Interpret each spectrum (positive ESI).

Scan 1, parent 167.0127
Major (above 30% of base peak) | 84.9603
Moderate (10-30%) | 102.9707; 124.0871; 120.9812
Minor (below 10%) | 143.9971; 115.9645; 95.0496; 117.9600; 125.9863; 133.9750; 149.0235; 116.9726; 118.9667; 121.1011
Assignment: Likely inorganic or metal-containing ion. Eluted at 413 s.

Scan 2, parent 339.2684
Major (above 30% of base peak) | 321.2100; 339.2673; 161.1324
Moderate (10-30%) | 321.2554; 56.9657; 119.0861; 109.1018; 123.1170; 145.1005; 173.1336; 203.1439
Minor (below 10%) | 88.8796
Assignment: Best ion formula, uncertain: C24H35O+. A better scan would help confirm this. Eluted at 415 s.

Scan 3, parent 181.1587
Major (above 30% of base peak) | 116.9722; 181.1588 [C12H21O+ (precursor)]; 140.0682; 163.1483 [C12H19+ (loss of H2O)]; 83.0861 [C6H11+ (loss of C6H10O)]; 55.0551 [C4H7+]; 139.9884; 69.0706 [C5H9+]; 81.0706 [C6H9+]; 95.0861 [C7H11+ (loss of C5H10O)]; 121.1014 [C9H13+ (loss of C3H8O)]; 107.0859 [C8H11+ (loss of C4H10O)]; 97.1018 [C7H13+ (loss of C5H8O)]
Moderate (10-30%) | 97.0653 [C6H9O+ (loss of C6H12)]
Assignment: The ion is C12H21O+. Eluted at 415 s.

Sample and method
Organism: Rattus norvegicus
Acquired on: Q Exactive
Sample metadata: sleep: sleep deprivation; strain: Sprague Dawley; extract: methanol-water methanol-water (1:1); treatment: prebiotic diet (GOS and polydextrose); time: time point 4; latitude and longitude as deposited: 42.06 N, 87.67 W; material: feces; method: C18 reverse phase, positive mode, Q Exactive
Title: ONR Primary - Stool and Plasma
Keywords: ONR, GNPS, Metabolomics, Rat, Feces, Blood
